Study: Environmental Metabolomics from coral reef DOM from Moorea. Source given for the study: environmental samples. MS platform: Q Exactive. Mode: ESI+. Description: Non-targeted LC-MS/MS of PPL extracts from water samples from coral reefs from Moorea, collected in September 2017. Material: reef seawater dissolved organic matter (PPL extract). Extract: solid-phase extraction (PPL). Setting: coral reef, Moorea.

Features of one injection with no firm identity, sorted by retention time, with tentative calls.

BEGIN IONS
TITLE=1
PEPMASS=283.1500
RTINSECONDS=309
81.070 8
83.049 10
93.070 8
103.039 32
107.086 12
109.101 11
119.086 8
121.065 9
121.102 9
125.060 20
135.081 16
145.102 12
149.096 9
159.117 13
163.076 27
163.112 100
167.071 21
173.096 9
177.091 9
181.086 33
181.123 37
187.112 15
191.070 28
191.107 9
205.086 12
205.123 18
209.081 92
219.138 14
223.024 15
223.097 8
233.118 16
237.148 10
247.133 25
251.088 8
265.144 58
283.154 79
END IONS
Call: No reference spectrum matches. Formula: undetermined. By mass alone: 159.117 C12H15+, 121.102 C9H13+, 119.086 C9H11+, 109.101 C8H13+, 107.086 C8H11+, 103.039 C4H7O3+, 93.070 C7H9+, 83.049 C5H7O+, 81.070 C6H9+.

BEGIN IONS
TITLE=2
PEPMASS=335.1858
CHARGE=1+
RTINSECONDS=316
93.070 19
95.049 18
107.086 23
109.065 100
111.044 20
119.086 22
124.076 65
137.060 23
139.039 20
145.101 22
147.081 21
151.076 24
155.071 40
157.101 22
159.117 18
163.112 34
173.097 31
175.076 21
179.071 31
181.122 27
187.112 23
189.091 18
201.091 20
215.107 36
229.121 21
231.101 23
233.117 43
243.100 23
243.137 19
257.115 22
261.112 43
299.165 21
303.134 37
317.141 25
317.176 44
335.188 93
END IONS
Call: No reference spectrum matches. Formula: undetermined. Neutral losses: H2O to 317.176, 2 H2O to 299.165. By mass alone: 163.112 C11H15O+, 159.117 C12H15+, 157.101 C12H13+, 155.071 C8H11O3+, 139.039 C7H7O3+, 137.060 C8H9O2+, 124.076 C7H10NO+, 119.086 C9H11+, 111.044 C6H7O2+, 109.065 C7H9O+, 107.086 C8H11+, 95.049 C6H7O+, 93.070 C7H9+.

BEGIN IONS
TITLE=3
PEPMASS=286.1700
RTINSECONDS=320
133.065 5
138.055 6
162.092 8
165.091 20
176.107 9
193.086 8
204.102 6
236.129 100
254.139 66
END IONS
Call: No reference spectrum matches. Formula: undetermined.

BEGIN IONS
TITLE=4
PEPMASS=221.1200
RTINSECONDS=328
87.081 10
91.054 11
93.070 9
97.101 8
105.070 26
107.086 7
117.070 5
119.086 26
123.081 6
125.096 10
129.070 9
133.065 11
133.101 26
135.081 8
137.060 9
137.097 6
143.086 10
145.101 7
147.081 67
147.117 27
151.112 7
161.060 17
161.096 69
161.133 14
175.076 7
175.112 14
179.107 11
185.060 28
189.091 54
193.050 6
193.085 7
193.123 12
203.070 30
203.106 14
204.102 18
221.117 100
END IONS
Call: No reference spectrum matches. Formula: undetermined. By mass alone: 97.101 C7H13+, 87.081 C5H11O+.

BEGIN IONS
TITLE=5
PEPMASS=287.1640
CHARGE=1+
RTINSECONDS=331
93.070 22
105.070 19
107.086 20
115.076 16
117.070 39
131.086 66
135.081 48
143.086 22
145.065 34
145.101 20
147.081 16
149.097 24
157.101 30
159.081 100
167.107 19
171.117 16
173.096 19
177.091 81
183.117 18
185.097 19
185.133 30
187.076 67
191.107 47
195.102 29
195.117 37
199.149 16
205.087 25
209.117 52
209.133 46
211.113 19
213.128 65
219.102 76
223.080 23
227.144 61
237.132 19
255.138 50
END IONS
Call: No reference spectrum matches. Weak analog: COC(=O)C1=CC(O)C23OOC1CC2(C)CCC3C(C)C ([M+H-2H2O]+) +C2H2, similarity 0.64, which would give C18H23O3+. Candidate ion formulas, none certain: C18H23O3+, score 0.78. Assuming C18H23O3+: assigned ions: 255.138 C17H19O2+, 227.144 C16H19O+, 219.102 C13H15O3+, 213.128 C15H17O+, 211.113 C15H15O+, 209.133 C16H17+, 209.117 C12H17O3+, 205.087 C12H13O3+, 199.149 C15H19+, 195.117 C15H15+, 195.102 C11H15O3+, 191.107 C12H15O2+, 187.076 C12H11O2+, 185.133 C14H17+, 185.097 C13H13O+, 183.117 C14H15+, 177.091 C11H13O2+, 173.096 C12H13O+, 171.117 C13H15+, 167.107 C10H15O2+, 159.081 C11H11O+, 157.101 C12H13+, 149.097 C10H13O+, 147.081 C10H11O+, 145.065 C10H9O+, 143.086 C11H11+, 135.081 C9H11O+, 117.070 C9H9+, 115.076 C6H11O2+, 107.086 C8H11+, 105.070 C8H9+, 93.070 C7H9+. Neutral losses: CH4O to 255.138, C2H4O2 to 227.144, C5H8 to 219.102, C6H6 to 209.117.

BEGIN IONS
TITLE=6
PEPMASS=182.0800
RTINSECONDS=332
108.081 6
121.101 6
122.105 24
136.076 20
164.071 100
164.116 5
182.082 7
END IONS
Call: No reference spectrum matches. Formula: undetermined. By mass alone: 136.076 C8H10NO+, 108.081 C7H10N+. Possible markers: 136.076 (tyrosine immonium).

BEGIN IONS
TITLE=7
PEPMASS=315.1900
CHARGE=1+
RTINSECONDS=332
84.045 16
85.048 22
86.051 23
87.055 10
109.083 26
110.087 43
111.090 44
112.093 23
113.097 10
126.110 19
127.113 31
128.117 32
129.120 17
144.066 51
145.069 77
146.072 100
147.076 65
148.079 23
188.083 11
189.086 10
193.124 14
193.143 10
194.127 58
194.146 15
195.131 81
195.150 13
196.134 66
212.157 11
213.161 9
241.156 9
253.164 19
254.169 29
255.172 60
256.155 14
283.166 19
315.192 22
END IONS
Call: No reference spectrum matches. Formula: undetermined. By mass alone: 144.066 C6H10NO3+, 84.045 C4H6NO+. Possible markers: 84.045 (glutamate or glutamine fragment).

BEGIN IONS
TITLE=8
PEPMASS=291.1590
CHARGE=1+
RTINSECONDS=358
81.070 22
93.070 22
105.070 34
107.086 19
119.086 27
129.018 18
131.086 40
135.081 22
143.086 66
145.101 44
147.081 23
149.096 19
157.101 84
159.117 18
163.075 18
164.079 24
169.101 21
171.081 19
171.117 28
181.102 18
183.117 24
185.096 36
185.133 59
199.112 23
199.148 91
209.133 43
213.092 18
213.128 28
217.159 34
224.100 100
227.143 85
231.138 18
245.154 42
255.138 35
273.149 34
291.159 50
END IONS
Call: Composition C17H23O4+; not identified further. Confidence 1.00.
Peaks:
  81.070 C6H9+
  93.070 C7H9+
  105.070 C8H9+
  107.086 C8H11+
  119.086 C9H11+
  129.018 C5H5O4+
  135.081 C9H11O+
  143.086 C11H11+
  147.081 C10H11O+
  149.096 C10H13O+
  157.101 C12H13+
  159.117 C12H15+
  163.075 C10H11O2+
  169.101 C13H13+
  171.081 C12H11O+
  171.117 C13H15+
  181.102 C14H13+
  183.117 C14H15+
  185.096 C13H13O+
  185.133 C14H17+
  199.112 C14H15O+ (loss of C3H8O3)
  199.148 C15H19+ (loss of C2H4O4)
  209.133 C16H17+ (loss of CH6O4)
  213.092 C14H13O2+ (loss of C3H10O2)
  213.128 C15H17O+ (loss of C2H6O3)
  217.159 C15H21O+ (loss of C2H2O3)
  227.143 C16H19O+ (loss of CH2O2 + H2O)
  231.138 C15H19O2+ (loss of C2H4O2)
  245.154 C16H21O2+ (loss of CH2O2)
  255.138 C17H19O2+ (loss of 2 H2O)
  273.149 C17H21O3+ (loss of H2O)
  291.159 precursor

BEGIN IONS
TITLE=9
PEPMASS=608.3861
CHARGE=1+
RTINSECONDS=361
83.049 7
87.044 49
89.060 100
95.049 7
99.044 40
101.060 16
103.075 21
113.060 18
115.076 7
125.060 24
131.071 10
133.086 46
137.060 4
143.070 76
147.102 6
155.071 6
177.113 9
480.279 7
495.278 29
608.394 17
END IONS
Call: [M+NH4]+ of C26H54O14; a weak lead is HO-PEG13-OH, OCCOCCOCCOCCOCCOCCOCCOCCOCCOCCOCCOCCOCCO or something close to it. Confidence 0.50.
Chance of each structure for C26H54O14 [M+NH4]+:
  HO-PEG13-OH, OCCOCCOCCOCCOCCOCCOCCOCCOCCOCCOCCOCCOCCO, p=17%
  something else, p=83%
Peaks:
  83.049 C5H7O+
  87.044 C4H7O2+
  89.060 C4H9O2+
  95.049 C6H7O+
  99.044 C5H7O2+
  101.060 C5H9O2+
  103.075 C5H11O2+
  113.060 C6H9O2+
  115.076 C6H11O2+
  125.060 C7H9O2+
  131.071 C6H11O3+
  133.086 C6H13O3+
  137.060 C8H9O2+
  143.070 C7H11O3+
  147.102 C7H15O3+
  155.071 C8H11O3+
  177.113 C8H17O4+

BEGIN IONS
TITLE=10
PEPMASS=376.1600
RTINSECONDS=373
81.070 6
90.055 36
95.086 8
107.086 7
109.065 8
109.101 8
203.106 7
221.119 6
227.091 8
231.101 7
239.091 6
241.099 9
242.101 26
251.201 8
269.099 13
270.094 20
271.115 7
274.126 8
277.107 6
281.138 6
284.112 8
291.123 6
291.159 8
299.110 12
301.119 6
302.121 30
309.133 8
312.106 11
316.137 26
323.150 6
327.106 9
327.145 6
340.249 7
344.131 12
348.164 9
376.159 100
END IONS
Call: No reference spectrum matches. Formula: undetermined. By mass alone: 109.101 C8H13+, 109.065 C7H9O+, 107.086 C8H11+, 95.086 C7H11+, 90.055 C3H8NO2+, 81.070 C6H9+.

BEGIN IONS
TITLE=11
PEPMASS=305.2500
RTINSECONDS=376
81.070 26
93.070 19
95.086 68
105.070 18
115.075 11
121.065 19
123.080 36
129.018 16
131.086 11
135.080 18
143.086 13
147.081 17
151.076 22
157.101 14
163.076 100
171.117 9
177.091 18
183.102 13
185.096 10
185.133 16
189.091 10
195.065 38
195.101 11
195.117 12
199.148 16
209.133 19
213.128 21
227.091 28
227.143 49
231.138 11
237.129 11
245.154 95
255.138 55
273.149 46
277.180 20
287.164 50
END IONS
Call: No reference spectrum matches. Formula: undetermined. By mass alone: 105.070 C8H9+, 95.086 C7H11+, 93.070 C7H9+, 81.070 C6H9+.

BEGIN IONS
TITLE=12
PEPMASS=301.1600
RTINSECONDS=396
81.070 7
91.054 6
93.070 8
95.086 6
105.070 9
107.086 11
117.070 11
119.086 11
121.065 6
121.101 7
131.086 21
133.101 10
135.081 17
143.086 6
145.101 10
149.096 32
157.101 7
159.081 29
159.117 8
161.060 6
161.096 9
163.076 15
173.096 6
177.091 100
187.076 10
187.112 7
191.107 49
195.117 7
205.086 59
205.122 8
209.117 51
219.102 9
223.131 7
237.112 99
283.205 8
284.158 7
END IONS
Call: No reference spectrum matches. Formula: undetermined. By mass alone: 157.101 C12H13+, 149.096 C10H13O+, 143.086 C11H11+, 135.081 C9H11O+, 133.101 C10H13+, 121.101 C9H13+, 121.065 C8H9O+, 119.086 C9H11+, 117.070 C9H9+, 107.086 C8H11+, 105.070 C8H9+, 95.086 C7H11+, 93.070 C7H9+, 91.054 C7H7+, 81.070 C6H9+.

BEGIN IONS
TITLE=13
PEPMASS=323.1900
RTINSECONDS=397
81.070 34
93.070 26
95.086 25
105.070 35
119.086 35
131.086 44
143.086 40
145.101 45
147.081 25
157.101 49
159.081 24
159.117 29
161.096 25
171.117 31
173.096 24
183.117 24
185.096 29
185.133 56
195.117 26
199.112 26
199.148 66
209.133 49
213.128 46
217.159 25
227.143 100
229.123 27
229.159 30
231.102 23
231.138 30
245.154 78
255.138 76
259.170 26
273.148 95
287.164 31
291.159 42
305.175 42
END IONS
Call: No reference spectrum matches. Formula: undetermined. By mass alone: 171.117 C13H15+, 159.117 C12H15+, 157.101 C12H13+, 143.086 C11H11+, 119.086 C9H11+, 105.070 C8H9+, 95.086 C7H11+, 93.070 C7H9+, 81.070 C6H9+.

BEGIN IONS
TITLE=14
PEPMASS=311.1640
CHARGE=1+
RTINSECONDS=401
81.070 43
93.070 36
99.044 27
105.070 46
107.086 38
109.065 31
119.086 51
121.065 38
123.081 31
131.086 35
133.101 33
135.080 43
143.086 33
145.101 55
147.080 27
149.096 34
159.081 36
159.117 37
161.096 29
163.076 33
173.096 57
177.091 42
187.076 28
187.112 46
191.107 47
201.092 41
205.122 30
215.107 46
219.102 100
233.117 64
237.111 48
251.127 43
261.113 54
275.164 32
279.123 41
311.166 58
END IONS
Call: Tentative composition C20H23O3+. Confidence 0.56.
Peaks:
  81.070 C6H9+
  93.070 C7H9+
  99.044 C5H7O2+
  105.070 C8H9+
  107.086 C8H11+
  109.065 C7H9O+
  119.086 C9H11+
  121.065 C8H9O+
  123.081 C8H11O+
  133.101 C10H13+
  135.080 C9H11O+
  143.086 C11H11+
  147.080 C10H11O+
  149.096 C10H13O+
  159.081 C11H11O+
  159.117 C12H15+
  161.096 C11H13O+
  163.076 C10H11O2+
  173.096 C12H13O+
  177.091 C11H13O2+
  187.076 C12H11O2+
  187.112 C13H15O+
  191.107 C12H15O2+
  201.092 C13H13O2+
  205.122 C13H17O2+
  215.107 C14H15O2+ (loss of C6H8O)
  219.102 C13H15O3+ (loss of C7H8)
  233.117 C14H17O3+ (loss of C6H6)
  311.166 precursor

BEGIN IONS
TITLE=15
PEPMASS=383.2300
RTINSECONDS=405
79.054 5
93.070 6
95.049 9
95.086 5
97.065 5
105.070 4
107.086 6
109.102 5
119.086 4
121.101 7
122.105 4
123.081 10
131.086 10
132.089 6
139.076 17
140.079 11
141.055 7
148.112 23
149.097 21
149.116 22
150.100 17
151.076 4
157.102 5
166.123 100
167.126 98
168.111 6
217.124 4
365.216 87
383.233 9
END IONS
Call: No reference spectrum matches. Formula: undetermined. By mass alone: 166.123 C10H16NO+, 149.097 C10H13O+, 148.112 C10H14N+, 141.055 C7H9O3+, 123.081 C8H11O+, 121.101 C9H13+, 107.086 C8H11+, 95.086 C7H11+, 95.049 C6H7O+, 93.070 C7H9+.

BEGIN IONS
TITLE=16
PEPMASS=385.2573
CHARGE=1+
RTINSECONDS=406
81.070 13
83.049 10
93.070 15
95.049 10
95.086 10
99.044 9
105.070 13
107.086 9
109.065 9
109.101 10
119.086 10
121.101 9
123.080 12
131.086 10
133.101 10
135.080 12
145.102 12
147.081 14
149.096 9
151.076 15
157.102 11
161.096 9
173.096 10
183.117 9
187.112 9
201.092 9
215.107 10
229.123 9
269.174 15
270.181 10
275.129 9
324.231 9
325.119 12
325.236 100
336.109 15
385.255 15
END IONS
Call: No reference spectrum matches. Formula: undetermined. Neutral losses: C2H4O2 to 325.236. By mass alone: 157.102 C12H13+, 149.096 C10H13O+, 135.080 C9H11O+, 133.101 C10H13+, 123.080 C8H11O+, 121.101 C9H13+, 119.086 C9H11+, 109.101 C8H13+, 109.065 C7H9O+, 107.086 C8H11+, 105.070 C8H9+, 99.044 C5H7O2+, 95.086 C7H11+, 95.049 C6H7O+, 93.070 C7H9+, 83.049 C5H7O+, 81.070 C6H9+.
